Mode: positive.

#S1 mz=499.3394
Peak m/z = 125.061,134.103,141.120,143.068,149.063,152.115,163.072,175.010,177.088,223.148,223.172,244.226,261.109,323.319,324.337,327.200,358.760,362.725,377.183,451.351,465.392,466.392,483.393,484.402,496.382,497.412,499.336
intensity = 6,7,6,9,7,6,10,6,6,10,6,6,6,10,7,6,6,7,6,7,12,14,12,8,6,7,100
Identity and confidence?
The ion is C29H48NaO5+. Another ion of the same compound would help confirm this. It comes off at 560 s.

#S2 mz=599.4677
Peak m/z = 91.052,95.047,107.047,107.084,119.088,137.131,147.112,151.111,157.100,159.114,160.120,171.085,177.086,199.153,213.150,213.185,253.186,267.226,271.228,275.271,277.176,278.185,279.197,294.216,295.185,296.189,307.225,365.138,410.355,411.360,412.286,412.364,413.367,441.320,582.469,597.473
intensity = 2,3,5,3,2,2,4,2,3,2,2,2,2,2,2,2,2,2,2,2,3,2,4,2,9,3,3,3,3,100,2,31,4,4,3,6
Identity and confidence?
Ion formula probably C38H63O5+. A better scan would help confirm this. Estimated probability 0.67. It comes off at 564 s.
Structure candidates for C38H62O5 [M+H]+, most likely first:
  CCC(CCC(C)C1CCC2C3C(=O)C=C4CC(OC(=O)CCCCCCCC(=O)O)CCC4(C)C3CCC12C)C(C)C (in silico), p=0.10
  other, p=0.90
Peak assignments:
  411.360: C29H47O+
  295.185: C17H27O4+
  107.047: C7H7O+

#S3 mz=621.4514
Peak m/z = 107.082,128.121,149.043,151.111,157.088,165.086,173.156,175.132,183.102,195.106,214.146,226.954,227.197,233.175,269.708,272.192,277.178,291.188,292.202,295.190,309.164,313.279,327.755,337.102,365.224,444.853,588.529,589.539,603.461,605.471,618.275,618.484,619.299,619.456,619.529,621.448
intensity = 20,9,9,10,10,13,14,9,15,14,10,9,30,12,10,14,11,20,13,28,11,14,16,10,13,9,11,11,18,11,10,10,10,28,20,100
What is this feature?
Ion formula probably C38H62NaO5+. Another ion of the same compound would help confirm this. It comes off at 564 s.

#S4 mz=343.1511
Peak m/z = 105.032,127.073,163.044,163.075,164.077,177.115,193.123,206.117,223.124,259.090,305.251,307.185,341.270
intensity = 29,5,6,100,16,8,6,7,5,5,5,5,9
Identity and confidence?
Likely Di(propylene glycol) dibenzoate, CC(COCC(C)OC(=O)c1ccccc1)OC(=O)c1ccccc1 or a close isomer (C20H22O5, [M+H]+). Likely class: Benzene and substituted derivatives. Estimated probability 0.81. It comes off at 564 s.
Structure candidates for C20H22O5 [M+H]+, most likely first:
  Di(propylene glycol) dibenzoate, CC(COCC(C)OC(=O)c1ccccc1)OC(=O)c1ccccc1, p=0.31
  2-(2-benzoyloxypropoxy)propyl benzoate, CC(COC(=O)c1ccccc1)OCC(C)OC(=O)c1ccccc1, p=0.11
  3-(3-benzoyloxypropoxy)propyl benzoate, O=C(OCCCOCCCOC(=O)c1ccccc1)c1ccccc1, p=0.10
  2-(1-benzoyloxypropan-2-yloxy)propyl benzoate, CC(COC(=O)c1ccccc1)OC(C)COC(=O)c1ccccc1, p=0.09
  other, p=0.39
Peak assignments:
  193.123: C12H17O2+
  163.075: C10H11O2+
  127.073: C7H11O2+
  105.032: C7H5O+

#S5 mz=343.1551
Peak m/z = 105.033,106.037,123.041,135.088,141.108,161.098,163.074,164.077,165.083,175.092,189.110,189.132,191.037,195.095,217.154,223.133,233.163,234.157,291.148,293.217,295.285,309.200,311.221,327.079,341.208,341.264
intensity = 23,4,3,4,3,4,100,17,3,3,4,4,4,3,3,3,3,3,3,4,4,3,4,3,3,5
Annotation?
[M+H]+ of C20H22O5; a weak lead is Di(propylene glycol) dibenzoate, CC(COCC(C)OC(=O)c1ccccc1)OC(=O)c1ccccc1 or something close to it. A better scan would help confirm this. Estimated probability 0.70. It comes off at 565 s.
Structure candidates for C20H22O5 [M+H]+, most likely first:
  Di(propylene glycol) dibenzoate, CC(COCC(C)OC(=O)c1ccccc1)OC(=O)c1ccccc1, p=0.46
  3-(3-benzoyloxypropoxy)propyl benzoate, O=C(OCCCOCCCOC(=O)c1ccccc1)c1ccccc1, p=0.10
  2-(2-benzoyloxypropoxy)propyl benzoate, CC(COC(=O)c1ccccc1)OCC(C)OC(=O)c1ccccc1, p=0.08
  other, p=0.36
Peak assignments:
  189.110: C9H17O4+
  163.074: C10H11O2+
  105.033: C7H5O+

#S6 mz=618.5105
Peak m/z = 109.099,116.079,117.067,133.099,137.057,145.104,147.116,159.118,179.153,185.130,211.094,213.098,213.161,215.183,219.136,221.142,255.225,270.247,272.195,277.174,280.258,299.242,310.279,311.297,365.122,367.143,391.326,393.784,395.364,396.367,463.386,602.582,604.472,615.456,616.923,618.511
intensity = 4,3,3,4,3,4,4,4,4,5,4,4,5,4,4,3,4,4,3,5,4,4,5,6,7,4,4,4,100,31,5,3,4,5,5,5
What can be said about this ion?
Ion formula probably C38H68NO5+. A better scan would help confirm this. Estimated probability 0.81. It comes off at 570 s.
Peak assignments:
  618.511: C38H68NO5+ (precursor)
  395.364: C29H47+
  213.161: C16H21+
  185.130: C14H17+

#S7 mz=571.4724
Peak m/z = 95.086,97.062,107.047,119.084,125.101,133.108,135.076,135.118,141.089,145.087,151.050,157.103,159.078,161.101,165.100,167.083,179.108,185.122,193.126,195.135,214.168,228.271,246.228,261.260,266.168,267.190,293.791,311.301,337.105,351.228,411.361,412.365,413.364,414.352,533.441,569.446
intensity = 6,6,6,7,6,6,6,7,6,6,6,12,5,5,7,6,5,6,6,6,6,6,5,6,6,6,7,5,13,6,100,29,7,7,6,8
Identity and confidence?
Ion formula probably C37H63O4+. It comes off at 573 s.
Peak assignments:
  411.361: C29H47O+
  195.135: C12H19O2+
  167.083: C13H11+
  159.078: C11H11O+
  141.089: C8H13O2+
  135.118: C10H15+
  119.084: C9H11+
  107.047: C7H7O+
  95.086: C7H11+

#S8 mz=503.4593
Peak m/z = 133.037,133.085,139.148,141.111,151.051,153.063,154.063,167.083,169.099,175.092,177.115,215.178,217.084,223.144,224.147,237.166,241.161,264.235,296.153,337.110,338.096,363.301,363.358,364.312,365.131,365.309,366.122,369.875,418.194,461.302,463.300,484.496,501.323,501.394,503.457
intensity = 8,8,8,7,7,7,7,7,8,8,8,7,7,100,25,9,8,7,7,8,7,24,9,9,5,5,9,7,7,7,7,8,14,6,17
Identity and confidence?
Ion formula probably C30H64O3P+. A better scan would help confirm this. Estimated probability 0.73. It comes off at 574 s.
Structure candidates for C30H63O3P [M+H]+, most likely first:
  tris-decyl phosphite, CCCCCCCCCCOP(OCCCCCCCCCC)OCCCCCCCCCC, p=0.29
  tris(8-methylnonyl) phosphite, CC(C)CCCCCCCOP(OCCCCCCCC(C)C)OCCCCCCCC(C)C, p=0.10
  other, p=0.61
Peak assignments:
  503.457: C30H64O3P+ (precursor)
  363.301: C20H44O3P+
  223.144: C10H24O3P+
  151.051: C5H12O3P+
  139.148: C10H19+

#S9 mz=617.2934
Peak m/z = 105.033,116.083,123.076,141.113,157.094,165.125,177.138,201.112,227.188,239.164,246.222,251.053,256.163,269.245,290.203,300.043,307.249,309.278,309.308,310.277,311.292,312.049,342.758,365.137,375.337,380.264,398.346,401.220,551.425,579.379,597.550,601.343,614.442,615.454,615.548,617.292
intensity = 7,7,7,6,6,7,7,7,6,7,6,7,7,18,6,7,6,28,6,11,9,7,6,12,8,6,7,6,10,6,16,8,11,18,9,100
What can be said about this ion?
Ion formula probably C31H46NaO11+. Another ion of the same compound would help confirm this. It comes off at 582 s.

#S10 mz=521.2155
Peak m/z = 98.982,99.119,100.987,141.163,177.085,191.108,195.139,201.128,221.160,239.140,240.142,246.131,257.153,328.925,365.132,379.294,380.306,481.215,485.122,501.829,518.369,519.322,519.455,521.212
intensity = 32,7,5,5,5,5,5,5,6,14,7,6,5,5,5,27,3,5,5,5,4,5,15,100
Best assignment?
Ion formula probably C28H34NaO8+. Another ion of the same compound would help confirm this. It comes off at 583 s.

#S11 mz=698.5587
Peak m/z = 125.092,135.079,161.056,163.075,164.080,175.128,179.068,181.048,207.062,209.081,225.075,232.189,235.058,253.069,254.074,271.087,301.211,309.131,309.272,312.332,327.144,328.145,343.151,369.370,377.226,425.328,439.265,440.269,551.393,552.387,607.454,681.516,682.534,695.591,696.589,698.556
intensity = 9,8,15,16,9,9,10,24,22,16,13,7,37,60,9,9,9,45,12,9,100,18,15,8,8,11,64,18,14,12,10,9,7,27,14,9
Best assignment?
C40H76NO8+; most likely C40H72O8 as [M+NH4]+. No structure assigned. Estimated probability 0.79. It comes off at 588 s.
Peak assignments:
  698.556: C40H76NO8+ (precursor)
  425.328: C25H45O5+
  369.370: C24H49O2+
  327.144: C16H23O7+
  309.131: C16H21O6+
  253.069: C12H13O6+
  235.058: C12H11O5+
  232.189: C12H26NO3+
  225.075: C11H13O5+
  209.081: C11H13O4+
  207.062: C11H11O4+
  181.048: C9H9O4+
  179.068: C10H11O3+
  163.075: C10H11O2+
  135.079: C9H11O+

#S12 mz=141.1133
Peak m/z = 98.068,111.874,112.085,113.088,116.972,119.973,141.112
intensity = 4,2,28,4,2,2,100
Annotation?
C6H13N4+; most likely C6H12N4 as [M+H]+. No structure assigned. A better scan would help confirm this. Estimated probability 0.89. It comes off at 590 s.
Structure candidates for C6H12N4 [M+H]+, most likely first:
  Methenamine, C1N2CN3CN1CN(C2)C3, p=0.27
  other, p=0.73
Peak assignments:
  141.112: C6H13N4+ (precursor)
  112.085: C5H10N3+ (loss of CH3N)

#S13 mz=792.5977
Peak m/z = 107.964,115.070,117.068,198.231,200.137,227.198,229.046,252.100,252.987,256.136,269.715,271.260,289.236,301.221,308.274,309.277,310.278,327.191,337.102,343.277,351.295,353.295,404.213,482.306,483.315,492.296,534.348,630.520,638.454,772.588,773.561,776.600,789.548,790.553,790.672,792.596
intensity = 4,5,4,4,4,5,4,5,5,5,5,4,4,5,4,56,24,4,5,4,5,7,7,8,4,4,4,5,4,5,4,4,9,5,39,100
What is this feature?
The ion is C44H83NNaO9+. Another ion of the same compound would help confirm this. It comes off at 591 s.

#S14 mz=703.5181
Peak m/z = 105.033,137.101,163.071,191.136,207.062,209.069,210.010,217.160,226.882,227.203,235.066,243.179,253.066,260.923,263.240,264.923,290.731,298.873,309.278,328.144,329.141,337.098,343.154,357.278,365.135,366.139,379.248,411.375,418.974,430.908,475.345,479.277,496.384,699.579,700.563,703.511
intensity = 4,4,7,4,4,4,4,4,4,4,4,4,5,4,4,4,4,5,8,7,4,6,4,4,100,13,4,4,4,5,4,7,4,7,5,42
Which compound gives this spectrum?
Ion formula probably C40H72NaO8+. Another ion of the same compound would help confirm this. It comes off at 593 s.

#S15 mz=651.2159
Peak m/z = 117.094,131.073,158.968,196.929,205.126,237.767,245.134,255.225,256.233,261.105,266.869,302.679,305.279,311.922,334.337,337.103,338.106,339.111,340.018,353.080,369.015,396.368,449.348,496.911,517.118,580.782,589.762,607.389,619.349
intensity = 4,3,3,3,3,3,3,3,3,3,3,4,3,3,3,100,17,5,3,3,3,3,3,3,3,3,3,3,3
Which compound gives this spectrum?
Ion formula probably C36H36NaO10+. A better scan would help confirm this. Estimated probability 0.80. It comes off at 594 s.

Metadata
Source: Homo sapiens
MS platform: maXis
Run details: material: skin swab
Project: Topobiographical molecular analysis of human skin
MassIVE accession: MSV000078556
